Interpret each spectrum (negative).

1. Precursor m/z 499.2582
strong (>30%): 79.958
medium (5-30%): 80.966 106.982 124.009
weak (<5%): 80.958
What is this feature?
Ion formula probably C25H40NO7S-. What was isolated is the M+1 isotope of that ion. The spectrum may be mixed. tR 3.4 min. Energy setting: 53.

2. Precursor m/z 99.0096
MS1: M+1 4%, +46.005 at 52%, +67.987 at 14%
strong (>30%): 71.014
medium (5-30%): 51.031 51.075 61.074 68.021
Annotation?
Mass differences fit CO to 71.014. Fragments with one fitting formula: 71.014 C3H3O2-. No formula scored well. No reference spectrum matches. tR 2.3 min. Energy setting: 53.

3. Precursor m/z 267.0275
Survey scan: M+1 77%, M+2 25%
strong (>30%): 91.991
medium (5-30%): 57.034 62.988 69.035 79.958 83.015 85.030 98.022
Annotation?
Fragments with one fitting formula: 69.035 C4H5O-, 57.034 C3H5O-. No formula scored well. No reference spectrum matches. tR 1.9 min. Energy setting: 53.

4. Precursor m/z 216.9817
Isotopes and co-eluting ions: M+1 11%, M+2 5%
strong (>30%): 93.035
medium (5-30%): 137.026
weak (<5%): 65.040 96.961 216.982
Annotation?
Ion formula probably C7H5O6S-. Class: Organic sulfuric acids and derivatives. tR 3.3 min. Energy setting: 53.
Peak assignments: 93.035 C6H5O-; 216.982 C7H5O6S- precursor
Candidates for C7H6O6S [M-H]-, with the chance of each: 0.11 4-Hydroxybenzoic acid sulfate, O=C(O)c1ccc(OS(=O)(=O)O)cc1; 0.10 3-Hydroxybenzoic acid sulfate, O=C(O)c1cccc(OS(=O)(=O)O)c1; 0.79 none of these

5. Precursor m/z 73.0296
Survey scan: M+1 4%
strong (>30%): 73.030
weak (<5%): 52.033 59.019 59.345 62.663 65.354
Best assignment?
Ion formula C3H5O2-; adduct and structure open. This scan alone may not settle the call. tR 1.9 min. Energy setting: 53.

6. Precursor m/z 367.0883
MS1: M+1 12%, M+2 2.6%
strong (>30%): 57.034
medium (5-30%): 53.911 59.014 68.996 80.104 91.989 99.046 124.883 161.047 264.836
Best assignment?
Fragments with one fitting formula: 59.014 C2H3O2-, 57.034 C3H5O-. No formula scored well. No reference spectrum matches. tR 2.2 min. Energy setting: 53.

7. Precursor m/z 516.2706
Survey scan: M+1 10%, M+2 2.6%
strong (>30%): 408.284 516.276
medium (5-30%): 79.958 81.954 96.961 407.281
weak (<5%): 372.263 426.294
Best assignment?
Ion formula probably C26H43O8S-. What was isolated is the M+1 isotope of that ion. tR 2.6 min. Energy setting: 53.

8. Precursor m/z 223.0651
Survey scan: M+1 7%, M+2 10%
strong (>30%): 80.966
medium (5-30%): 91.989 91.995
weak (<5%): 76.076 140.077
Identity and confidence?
Ion C8H15O5S-, likely [M-H]- of C8H16O5S; structure open. tR 3.3 min. Energy setting: 53.
Peak assignments: 80.966 HO3S-

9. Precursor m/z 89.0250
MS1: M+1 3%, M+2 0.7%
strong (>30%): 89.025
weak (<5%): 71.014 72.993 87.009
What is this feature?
Ion C3H5O3-, likely [M-H]- of C3H6O3; structure open. tR 2.3 min. Energy setting: 53.
Peak assignments: 71.014 C3H3O2-; 72.993 C2HO3-; 89.025 C3H5O3- precursor
Candidates for C3H6O3 [M-H]-, with the chance of each: 0.24 Lactic acid, CC(O)C(=O)O; 0.08 1,1-dihydroxypropan-2-one, CC(=O)C(O)O; 0.06 Dihydroxyacetone, O=C(CO)CO; 0.05 prop-2-ene-1,1,2-triol, C=C(O)C(O)O; 0.04 3,3-dihydroxypropanal, O=CCC(O)O; 0.53 none of these

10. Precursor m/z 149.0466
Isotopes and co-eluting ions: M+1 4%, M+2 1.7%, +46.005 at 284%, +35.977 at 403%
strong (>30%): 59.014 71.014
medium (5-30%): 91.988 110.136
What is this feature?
Ion C5H9O5-, likely [M-H]- of C5H10O5; structure open. tR 3.5 min. Energy setting: 53.
Peak assignments: 59.014 C2H3O2-; 71.014 C3H3O2-

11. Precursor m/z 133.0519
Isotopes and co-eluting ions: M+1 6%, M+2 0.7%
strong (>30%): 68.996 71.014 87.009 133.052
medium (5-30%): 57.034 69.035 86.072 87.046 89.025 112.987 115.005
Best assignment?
Mass differences fit CH2O2 to 87.046, C2H6O to 87.009. Fragments with one fitting formula: 89.025 C3H5O3-, 87.046 C4H7O2-, 71.014 C3H3O2-, 69.035 C4H5O-, 57.034 C3H5O-. No formula scored well. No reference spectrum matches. tR 2.6 min. Energy setting: 53.

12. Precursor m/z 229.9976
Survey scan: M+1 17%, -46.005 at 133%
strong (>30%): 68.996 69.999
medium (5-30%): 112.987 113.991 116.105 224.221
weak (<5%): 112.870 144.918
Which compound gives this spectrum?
Ion formula C4H3F6O4-; adduct and structure open. Class: Organooxygen compounds. What was isolated is the M+1 isotope of that ion. tR 3.2 min. Energy setting: 53.

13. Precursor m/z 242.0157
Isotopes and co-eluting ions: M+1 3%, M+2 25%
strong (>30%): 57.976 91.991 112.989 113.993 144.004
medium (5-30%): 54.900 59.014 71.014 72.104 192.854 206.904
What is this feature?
No formula scored well. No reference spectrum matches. tR 2.0 min. Energy setting: 53.

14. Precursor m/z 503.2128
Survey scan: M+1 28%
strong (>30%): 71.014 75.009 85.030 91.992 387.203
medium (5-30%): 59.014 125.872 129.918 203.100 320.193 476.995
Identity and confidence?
Ion formula probably C23H35O12-. tR 2.5 min. Energy setting: 53.
Peak assignments: 59.014 C2H3O2-; 71.014 C3H3O2-; 75.009 C2H3O3-; 85.030 C4H5O2-; 387.203 C19H31O8-

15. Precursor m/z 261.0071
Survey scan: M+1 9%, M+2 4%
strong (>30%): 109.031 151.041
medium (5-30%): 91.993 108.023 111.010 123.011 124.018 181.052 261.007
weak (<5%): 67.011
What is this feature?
Ion formula C9H9O7S-; adduct and structure open. Another ion of the same compound would help confirm this. tR 2.8 min. Energy setting: 53.

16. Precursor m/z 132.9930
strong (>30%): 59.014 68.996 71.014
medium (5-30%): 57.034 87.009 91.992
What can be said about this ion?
Fragments with one fitting formula: 71.014 C3H3O2-, 59.014 C2H3O2-. No formula scored well. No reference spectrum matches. The spectrum may be mixed. tR 2.3 min. Energy setting: 53.

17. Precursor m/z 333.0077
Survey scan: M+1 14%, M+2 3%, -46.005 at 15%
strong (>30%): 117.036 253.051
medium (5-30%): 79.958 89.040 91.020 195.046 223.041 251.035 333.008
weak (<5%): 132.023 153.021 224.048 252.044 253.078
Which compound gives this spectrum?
Ion formula C15H9O7S-; adduct and structure open. tR 3.3 min. Energy setting: 53.

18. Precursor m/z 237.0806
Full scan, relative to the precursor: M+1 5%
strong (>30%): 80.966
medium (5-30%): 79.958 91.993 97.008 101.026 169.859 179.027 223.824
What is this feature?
Ion C9H17O5S-, likely [M-H]- of C9H18O5S; structure open. This scan alone may not settle the call. tR 2.5 min. Energy setting: 53.
Peak assignments: 80.966 HO3S-

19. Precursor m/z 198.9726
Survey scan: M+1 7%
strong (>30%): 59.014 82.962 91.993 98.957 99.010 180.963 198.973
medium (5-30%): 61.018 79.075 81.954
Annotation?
Mass differences fit H2O to 180.963. No formula scored well. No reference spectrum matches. tR 3.2 min. Energy setting: 53.

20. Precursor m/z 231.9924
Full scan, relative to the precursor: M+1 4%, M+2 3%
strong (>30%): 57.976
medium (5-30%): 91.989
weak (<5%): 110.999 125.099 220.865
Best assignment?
Reads as inorganic or metal-containing ion. tR 2.0 min. Energy setting: 53.

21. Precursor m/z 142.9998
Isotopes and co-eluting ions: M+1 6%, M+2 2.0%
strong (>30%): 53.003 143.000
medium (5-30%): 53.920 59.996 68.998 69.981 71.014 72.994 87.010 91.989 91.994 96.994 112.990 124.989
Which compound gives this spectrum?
Mass differences fit H2O to 124.989, CH2O to 112.990, CH2O2 to 96.994, C2H2O3 to 68.998. Fragments with one fitting formula: 72.994 C2HO3-, 71.014 C3H3O2-. No formula scored well. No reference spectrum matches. tR 2.0 min. Energy setting: 53.

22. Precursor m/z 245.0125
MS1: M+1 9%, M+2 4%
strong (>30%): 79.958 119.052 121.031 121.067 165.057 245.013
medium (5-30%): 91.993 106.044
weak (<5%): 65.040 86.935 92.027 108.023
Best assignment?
Ion formula C9H9O6S-; adduct and structure open. This scan alone may not settle the call. tR 2.8 min. Energy setting: 53.

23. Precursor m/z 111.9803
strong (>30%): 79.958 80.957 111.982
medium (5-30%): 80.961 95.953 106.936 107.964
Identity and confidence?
Reads as inorganic or metal-containing ion. The spectrum may be mixed. tR 3.1 min. Energy setting: 53.

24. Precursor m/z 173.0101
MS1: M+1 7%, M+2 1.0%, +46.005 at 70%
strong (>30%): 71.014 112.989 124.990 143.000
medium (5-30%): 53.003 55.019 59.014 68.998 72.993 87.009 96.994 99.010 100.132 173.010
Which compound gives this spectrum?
Mass differences fit CH2O to 143.000, C2H4O2 to 112.989, C2H2O3 to 99.010, C3H2O3 to 87.009. Fragments with one fitting formula: 87.009 C3H3O3-, 72.993 C2HO3-, 71.014 C3H3O2-, 59.014 C2H3O2-, 55.019 C3H3O-. No formula scored well. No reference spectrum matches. tR 2.2 min. Energy setting: 53.

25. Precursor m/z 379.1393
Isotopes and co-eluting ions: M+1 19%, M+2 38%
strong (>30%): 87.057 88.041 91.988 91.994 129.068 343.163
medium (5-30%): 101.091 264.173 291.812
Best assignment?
Tentatively CC(=O)NC(C)C(=O)NC(C)C(=O)NC(C)C(=O)NC(C)C(=O)O or a related isomer (C14H24N4O6, [M+Cl]-). Another ion of the same compound would help confirm this. tR 2.5 min. Energy setting: 53.
Peak assignments: 87.057 C3H7N2O-; 88.041 C3H6NO2-; 343.163 C14H23N4O6-

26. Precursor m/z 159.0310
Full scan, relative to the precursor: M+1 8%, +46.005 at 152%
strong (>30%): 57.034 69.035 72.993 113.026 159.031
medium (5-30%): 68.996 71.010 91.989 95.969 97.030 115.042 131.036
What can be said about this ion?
Mass differences fit CO to 131.036, CO2 to 115.042, CH2O2 to 113.026. Fragments with one fitting formula: 72.993 C2HO3-, 69.035 C4H5O-, 57.034 C3H5O-. No formula scored well. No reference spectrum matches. tR 2.6 min. Energy setting: 53.

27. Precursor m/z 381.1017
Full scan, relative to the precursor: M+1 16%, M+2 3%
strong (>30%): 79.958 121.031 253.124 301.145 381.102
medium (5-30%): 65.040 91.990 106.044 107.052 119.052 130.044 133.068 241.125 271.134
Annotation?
Tentatively Enterodiol sulfate, O=S(=O)(O)Oc1cccc(CC(CO)C(CO)Cc2cccc(O)c2)c1 (C18H22O7S, [M-H]-). Class: Dibenzylbutane lignans. tR 3.4 min. Energy setting: 53.
Peak assignments: 65.040 C5H5-; 253.124 C17H17O2-; 271.134 C17H19O3-; 301.145 C18H21O4-; 381.102 C18H21O7S- precursor
Candidates for C18H22O7S [M-H]-, with the chance of each: 0.54 Enterodiol sulfate, O=S(=O)(O)Oc1cccc(CC(CO)C(CO)Cc2cccc(O)c2)c1; 0.46 none of these

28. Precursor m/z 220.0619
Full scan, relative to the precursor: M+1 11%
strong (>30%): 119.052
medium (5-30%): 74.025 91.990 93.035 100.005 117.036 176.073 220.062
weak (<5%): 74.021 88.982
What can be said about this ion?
Mass differences fit CO2 to 176.073. Fragments with one fitting formula: 74.025 C2H4NO2-. Possible markers: 74.025 (glycinate). No formula scored well. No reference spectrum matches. tR 2.7 min. Energy setting: 53.

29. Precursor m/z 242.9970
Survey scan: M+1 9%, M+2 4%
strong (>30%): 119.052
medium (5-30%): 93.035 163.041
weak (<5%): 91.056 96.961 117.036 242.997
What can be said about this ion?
Ion C9H7O6S-, likely [M-H]- of C9H8O6S; structure open. tR 2.6 min. Energy setting: 53.

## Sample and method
Species: Mus musculus
Acquired on: Thermo Q Exactive Orbitrap
This injection: treatment: vehicle (saline); material: duodenum intestinal content; time: 4 h after injection; sample source: Intestinal content; chromatography: HILIC; Merck SeQuant ZIC-HILIC (150 x 2.1 mm, 5 µm)
Data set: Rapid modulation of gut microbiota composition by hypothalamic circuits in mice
